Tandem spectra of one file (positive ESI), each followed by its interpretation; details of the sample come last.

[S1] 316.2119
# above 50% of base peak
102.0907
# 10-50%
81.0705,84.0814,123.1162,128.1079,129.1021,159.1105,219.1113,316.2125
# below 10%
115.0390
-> Tentative composition C16H30NO5+. The call may need more than this one scan. It comes off at 3.8 min.
Annotated peaks: 81.0705 C6H9+; 84.0814 C5H10N+; 102.0907 C5H12NO+; 115.0390 C5H7O3+; 123.1162 C9H15+; 316.2125 C16H30NO5+ precursor

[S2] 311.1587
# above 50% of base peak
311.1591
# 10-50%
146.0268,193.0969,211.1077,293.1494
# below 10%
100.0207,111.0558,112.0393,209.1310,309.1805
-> By mass alone: 112.0393 C5H6NO2+, 111.0558 C5H7N2O+. No confident formula. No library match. It comes off at 3.8 min.

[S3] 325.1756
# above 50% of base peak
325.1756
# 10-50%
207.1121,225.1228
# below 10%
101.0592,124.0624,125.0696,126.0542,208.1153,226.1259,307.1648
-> Tentative composition C16H25N2O5+. This scan alone may not settle the call. It comes off at 3.8 min.
Annotated peaks: 101.0592 C5H9O2+; 125.0696 C6H9N2O+; 126.0542 C6H8NO2+; 207.1121 C11H15N2O2+; 225.1228 C11H17N2O3+; 307.1648 C16H23N2O4+ (loss of H2O); 325.1756 C16H25N2O5+ precursor

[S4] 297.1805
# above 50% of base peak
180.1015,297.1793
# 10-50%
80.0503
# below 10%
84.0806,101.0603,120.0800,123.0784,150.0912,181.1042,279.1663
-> Tentative composition C15H25N2O4+. This scan alone may not settle the call. It comes off at 3.8 min.
Annotated peaks: 84.0806 C5H10N+; 101.0603 C5H9O2+; 120.0800 C8H10N+; 180.1015 C10H14NO2+; 297.1793 C15H25N2O4+ precursor

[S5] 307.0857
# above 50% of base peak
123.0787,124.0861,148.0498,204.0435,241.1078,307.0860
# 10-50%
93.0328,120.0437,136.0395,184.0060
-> Likely Cc1cc(C)nc(NS(=O)(=O)c2ccc(NC=O)cc2)n1 (C13H14N4O3S, [M+H]+). Class: Benzene and substituted derivatives. It comes off at 3.9 min.
Annotated peaks: 93.0328 C6H5O+; 120.0437 C7H6NO+; 123.0787 C6H9N3+•; 124.0861 C6H10N3+; 136.0395 C7H6NO2+; 148.0498 C7H6N3O+; 184.0060 C7H6NO3S+; 204.0435 C6H10N3O3S+; 241.1078 C13H13N4O+ (loss of H2O2S); 307.0860 C13H15N4O3S+ precursor
Structure candidates for C13H14N4O3S [M+H]+, most likely first: 72% Cc1cc(C)nc(NS(=O)(=O)c2ccc(NC=O)cc2)n1; 28% none of these

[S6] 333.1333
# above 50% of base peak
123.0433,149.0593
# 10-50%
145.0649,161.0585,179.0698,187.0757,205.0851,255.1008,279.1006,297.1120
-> Tentative composition C18H21O6+. It comes off at 4.0 min.
Annotated peaks: 123.0433 C7H7O2+; 145.0649 C10H9O+; 149.0593 C9H9O2+; 161.0585 C10H9O2+; 179.0698 C10H11O3+; 187.0757 C12H11O2+; 205.0851 C12H13O3+; 255.1008 C16H15O3+ (loss of C2H6O3); 279.1006 C18H15O3+ (loss of 3 H2O); 297.1120 C18H17O4+ (loss of 2 H2O)

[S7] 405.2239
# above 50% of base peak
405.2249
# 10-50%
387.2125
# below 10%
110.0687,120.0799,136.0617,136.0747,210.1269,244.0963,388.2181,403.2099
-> Neutral losses: H2O to 387.2125. By mass alone: 120.0799 C8H10N+. Often a marker: 120.0799 (phenylalanine immonium); isomers are possible. No confident formula. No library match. It comes off at 4.2 min.

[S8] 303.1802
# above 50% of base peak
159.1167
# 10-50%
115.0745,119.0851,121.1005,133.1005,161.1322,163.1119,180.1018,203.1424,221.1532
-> Tentative composition C15H27O6+. It comes off at 4.3 min.
Annotated peaks: 115.0745 C6H11O2+; 119.0851 C9H11+; 121.1005 C9H13+; 133.1005 C10H13+; 159.1167 C12H15+; 161.1322 C12H17+; 163.1119 C11H15O+; 203.1424 C14H19O+; 221.1532 C14H21O2+ (loss of CH6O4)

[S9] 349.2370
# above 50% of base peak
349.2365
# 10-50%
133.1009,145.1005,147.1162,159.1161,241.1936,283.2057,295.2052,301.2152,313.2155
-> [M+H]+ of C21H32O4; best candidate, uncertain: Alfadolone, CC12CC(=O)C3C(CCC4CC(O)CCC43C)C1CCC2C(=O)CO. Class: Steroids and steroid derivatives. It comes off at 4.6 min.
Annotated peaks: 133.1009 C10H13+; 145.1005 C11H13+; 147.1162 C11H15+; 159.1161 C12H15+; 241.1936 C18H25+; 283.2057 C20H27O+ (loss of CH6O3); 295.2052 C21H27O+ (loss of 3 H2O); 301.2152 C20H29O2+ (loss of CH4O2); 313.2155 C21H29O2+ (loss of 2 H2O); 349.2365 C21H33O4+ precursor
Structure candidates for C21H32O4 [M+H]+, most likely first: 60% Alfadolone, CC12CC(=O)C3C(CCC4CC(O)CCC43C)C1CCC2C(=O)CO; 7% CC(=O)C1(O)CCC2C3CCC4CC(O)CCC4(C)C3C(=O)CC21C; 5% CC12CCCCC1CCC1C2C2CC3(C(O)O2)C(C(=O)CO)CCC13; 4% CC12CCC(O)CC1CCC1C2C(=O)CC2(C)C1CCC(=O)C2(C)O; 24% none of these

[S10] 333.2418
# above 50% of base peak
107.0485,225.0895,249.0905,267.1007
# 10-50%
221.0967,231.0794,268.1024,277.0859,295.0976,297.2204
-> Tentative composition C21H33O3+. This scan alone may not settle the call. Some main peaks are unassigned, so the spectrum may be mixed. It comes off at 4.6 min.

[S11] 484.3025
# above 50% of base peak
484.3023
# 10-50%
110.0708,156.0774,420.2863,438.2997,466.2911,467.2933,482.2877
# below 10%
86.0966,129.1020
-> Neutral losses: H2O to 466.2911, CH2O2 + H2O to 420.2863. By mass alone: 129.1020 C6H13N2O+, 86.0966 C5H12N+. Often a marker: 86.0966 (leucine or isoleucine immonium); isomers are possible. No confident formula. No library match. It comes off at 4.7 min.

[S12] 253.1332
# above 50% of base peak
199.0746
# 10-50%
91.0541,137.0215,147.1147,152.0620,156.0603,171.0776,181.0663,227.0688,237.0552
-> By mass alone: 91.0541 C7H7+. Often a marker: 91.0541 (benzyl or tropylium); isomers are possible. No confident formula. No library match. It comes off at 4.8 min.

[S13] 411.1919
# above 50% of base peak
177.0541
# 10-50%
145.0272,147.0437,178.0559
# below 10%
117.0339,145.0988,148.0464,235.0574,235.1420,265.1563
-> [M+H]+ of C23H26N2O5; best candidate, uncertain: COc1cc(C=CC(=O)NCCCCNC(=O)C=Cc2ccc(O)cc2)ccc1O. It comes off at 4.8 min.
Annotated peaks: 117.0339 C8H5O+; 145.0272 C9H5O2+; 147.0437 C9H7O2+; 177.0541 C10H9O3+; 235.1420 C13H19N2O2+; 265.1563 C19H21O+
Structure candidates for C23H26N2O5 [M+H]+, most likely first: 70% COc1cc(C=CC(=O)NCCCCNC(=O)C=Cc2ccc(O)cc2)ccc1O; 4% Coumaroyl feruloylputrescine, COc1cc(C=CC(=O)N(CCCCN)C(=O)C=Cc2ccc(O)cc2)ccc1O; 26% none of these

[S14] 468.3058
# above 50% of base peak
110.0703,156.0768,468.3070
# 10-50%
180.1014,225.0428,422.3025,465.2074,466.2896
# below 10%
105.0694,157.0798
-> Tentative composition C24H42N3O6+. It comes off at 4.9 min.
Annotated peaks: 105.0694 C8H9+; 110.0703 C5H8N3+; 156.0768 C6H10N3O2+; 180.1014 C10H14NO2+; 468.3070 C24H42N3O6+ precursor

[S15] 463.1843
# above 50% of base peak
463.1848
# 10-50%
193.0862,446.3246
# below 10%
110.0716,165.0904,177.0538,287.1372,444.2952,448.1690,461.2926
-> Likely Diferuloyl putrescine, COc1cc(C=CC(=O)NCCCCNC(=O)C=Cc2ccc(O)c(OC)c2)ccc1O (C24H28N2O6, [M+Na]+). Class: Cinnamic acids and derivatives. This ion alone may not settle the call. It comes off at 4.9 min.
Annotated peaks: 165.0904 C10H13O2+; 177.0538 C10H9O3+ feruloyl acylium; 193.0862 C11H13O3+

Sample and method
Source: Rattus norvegicus
MS platform: impact
Sample: material: cecal content; method: C18 reversed-phase UHPLC, positive mode, Bruker maXis Impact
Tags: GNPS, Metabolomics
